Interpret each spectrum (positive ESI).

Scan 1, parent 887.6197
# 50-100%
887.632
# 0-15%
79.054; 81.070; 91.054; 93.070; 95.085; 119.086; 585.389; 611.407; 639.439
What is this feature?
Low-mass fragments fit 119.086 C9H11+, 95.085 C7H11+, 93.070 C7H9+, 91.054 C7H7+, 81.070 C6H9+, 79.054 C6H7+. RT 13.3 min.

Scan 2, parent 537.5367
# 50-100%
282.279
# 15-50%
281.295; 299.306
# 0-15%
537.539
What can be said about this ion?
[M+H]+ of C34H68N2O2; probably N-[2-(hexadecanoylamino)ethyl]hexadecanamide, CCCCCCCCCCCCCCCC(=O)NCCNC(=O)CCCCCCCCCCCCCCC or a near isomer. Estimated probability 0.73. RT 13.3 min.
Candidates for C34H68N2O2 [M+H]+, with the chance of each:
- N-[2-(hexadecanoylamino)ethyl]hexadecanamide, CCCCCCCCCCCCCCCC(=O)NCCNC(=O)CCCCCCCCCCCCCCC, p=0.73
- 2-hexyl-N-[2-(2-hexyldecanoylamino)ethyl]decanamide, CCCCCCCCC(CCCCCC)C(=O)NCCNC(=O)C(CCCCCC)CCCCCCCC, p=0.04
- other, p=0.23
Peak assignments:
- 281.295: C18H37N2+
- 282.279: C18H36NO+
- 299.306: C18H39N2O+
- 537.539: C34H69N2O2+ precursor

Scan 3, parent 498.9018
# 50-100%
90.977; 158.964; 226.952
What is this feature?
Likely salt cluster ion: C7H3O10F6Na6+. Estimated probability 0.96. RT 13.3 min.

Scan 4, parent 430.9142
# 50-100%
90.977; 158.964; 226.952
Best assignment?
Likely salt cluster ion: C6H6O12Na7+. Estimated probability 0.84. RT 13.3 min.

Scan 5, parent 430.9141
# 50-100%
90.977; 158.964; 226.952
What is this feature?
Likely salt cluster ion: C6H6O12Na7+. Estimated probability 0.84. RT 13.4 min.

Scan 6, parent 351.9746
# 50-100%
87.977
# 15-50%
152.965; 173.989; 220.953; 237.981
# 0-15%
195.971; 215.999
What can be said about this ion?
Likely inorganic or metal-containing ion. Estimated probability 0.80. RT 13.3 min.

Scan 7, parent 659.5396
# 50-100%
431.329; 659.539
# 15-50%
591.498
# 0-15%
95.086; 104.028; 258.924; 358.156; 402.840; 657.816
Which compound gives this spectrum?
Low-mass fragments fit 95.086 C7H11+. Formula candidates: C38H76O6P+, score 0.27. RT 13.4 min.

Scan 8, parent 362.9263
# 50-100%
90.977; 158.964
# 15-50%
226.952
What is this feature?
Likely salt cluster ion: C5H5O10Na6+. Estimated probability 0.94. RT 13.4 min.

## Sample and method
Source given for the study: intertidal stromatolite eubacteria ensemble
Instrument: Q Exactive
Preparation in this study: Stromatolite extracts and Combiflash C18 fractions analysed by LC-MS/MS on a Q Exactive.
Setting: intertidal pool
Study: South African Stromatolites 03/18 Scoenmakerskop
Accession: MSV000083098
